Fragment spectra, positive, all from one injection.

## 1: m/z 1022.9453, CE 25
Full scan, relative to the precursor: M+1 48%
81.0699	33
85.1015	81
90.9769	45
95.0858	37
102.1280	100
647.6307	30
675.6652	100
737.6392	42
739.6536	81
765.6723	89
Ion formula probably C67H124NO5+. This ion alone may not settle the call. Eluted at 18.6 min.
Annotated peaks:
  m/z 81.0699 C6H9+
  m/z 85.1015 C6H13+
  m/z 95.0858 C7H11+
  m/z 102.1280 C6H16N+
  m/z 675.6652 C45H87O3+

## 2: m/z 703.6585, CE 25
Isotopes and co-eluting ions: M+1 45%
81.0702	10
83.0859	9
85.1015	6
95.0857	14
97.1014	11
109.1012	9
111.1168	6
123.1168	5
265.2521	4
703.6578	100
Ion formula probably C46H87O4+. Eluted at 18.6 min.
Annotated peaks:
  m/z 81.0702 C6H9+
  m/z 83.0859 C6H11+
  m/z 85.1015 C6H13+
  m/z 95.0857 C7H11+
  m/z 97.1014 C7H13+
  m/z 109.1012 C8H13+
  m/z 111.1168 C8H15+
  m/z 123.1168 C9H15+
  m/z 265.2521 C18H33O+
  m/z 703.6578 C46H87O4+ precursor

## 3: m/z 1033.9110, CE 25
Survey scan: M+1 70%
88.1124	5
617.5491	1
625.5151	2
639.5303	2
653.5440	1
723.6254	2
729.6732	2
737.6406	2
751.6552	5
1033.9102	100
Ion formula probably C66H122NaO6+. This ion alone may not settle the call. Eluted at 18.6 min.
Annotated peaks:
  m/z 625.5151 C39H70NaO4+
  m/z 723.6254 C46H84NaO4+
  m/z 729.6732 C46H90NaO4+
  m/z 737.6406 C47H86NaO4+
  m/z 1033.9102 C66H122NaO6+ precursor

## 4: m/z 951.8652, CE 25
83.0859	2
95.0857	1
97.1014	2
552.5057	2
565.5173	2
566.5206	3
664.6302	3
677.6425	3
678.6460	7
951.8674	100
Ion formula probably C61H116NaO5+. This ion alone may not settle the call. The spectrum may be mixed. Eluted at 18.6 min.
Annotated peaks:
  m/z 83.0859 C6H11+
  m/z 95.0857 C7H11+
  m/z 97.1014 C7H13+
  m/z 565.5173 C34H70NaO4+
  m/z 951.8674 C61H116NaO5+ precursor

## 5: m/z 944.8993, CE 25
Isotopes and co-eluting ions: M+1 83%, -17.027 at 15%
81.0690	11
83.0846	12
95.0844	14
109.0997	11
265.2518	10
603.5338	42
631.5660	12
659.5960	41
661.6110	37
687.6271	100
Ion formula probably C61H118NO5+. This ion alone may not settle the call. Eluted at 18.6 min.
Annotated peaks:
  m/z 81.0690 C6H9+
  m/z 83.0846 C6H11+
  m/z 265.2518 C18H33O+
  m/z 603.5338 C39H71O4+
  m/z 631.5660 C41H75O4+
  m/z 659.5960 C43H79O4+
  m/z 661.6110 C43H81O4+
  m/z 687.6271 C45H83O4+

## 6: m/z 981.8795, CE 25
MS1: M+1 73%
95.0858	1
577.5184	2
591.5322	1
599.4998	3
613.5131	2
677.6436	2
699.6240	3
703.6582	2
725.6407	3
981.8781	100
C62H118NaO6+; most likely C62H118O6 as [M+Na]+. No structure assigned. Likely class: Glycerolipids. Eluted at 18.6 min.
Annotated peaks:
  m/z 95.0858 C7H11+
  m/z 591.5322 C36H72NaO4+
  m/z 599.4998 C37H68NaO4+
  m/z 725.6407 C46H86NaO4+
  m/z 981.8781 C62H118NaO6+ precursor

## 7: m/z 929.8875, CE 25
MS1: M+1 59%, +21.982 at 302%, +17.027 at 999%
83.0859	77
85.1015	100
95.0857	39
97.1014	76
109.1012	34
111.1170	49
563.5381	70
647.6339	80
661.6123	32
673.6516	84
C61H117O5+; most likely C61H116O5 as [M+H]+. No structure assigned. Eluted at 18.6 min.
Annotated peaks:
  m/z 83.0859 C6H11+
  m/z 85.1015 C6H13+
  m/z 95.0857 C7H11+
  m/z 97.1014 C7H13+
  m/z 109.1012 C8H13+
  m/z 111.1170 C8H15+
  m/z 563.5381 C37H71O3+
  m/z 647.6339 C43H83O3+
  m/z 661.6123 C43H81O4+
  m/z 673.6516 C45H85O3+

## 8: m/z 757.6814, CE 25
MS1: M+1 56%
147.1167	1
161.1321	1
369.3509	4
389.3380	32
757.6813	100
A weak lead: CE 24:1, C51H90O2, [M+Na]+. Eluted at 18.6 min.
Annotated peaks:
  m/z 147.1167 C11H15+
  m/z 161.1321 C12H17+
  m/z 369.3509 C27H45+
  m/z 389.3380 C24H46NaO2+
  m/z 757.6813 C51H90NaO2+ precursor

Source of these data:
Sample origin: Homo sapiens
Acquired on: ABI Sciex 6600 TripleTOF
Strain: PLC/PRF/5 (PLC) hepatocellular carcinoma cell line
Genotype: wild type
Material: Cultured cells
Run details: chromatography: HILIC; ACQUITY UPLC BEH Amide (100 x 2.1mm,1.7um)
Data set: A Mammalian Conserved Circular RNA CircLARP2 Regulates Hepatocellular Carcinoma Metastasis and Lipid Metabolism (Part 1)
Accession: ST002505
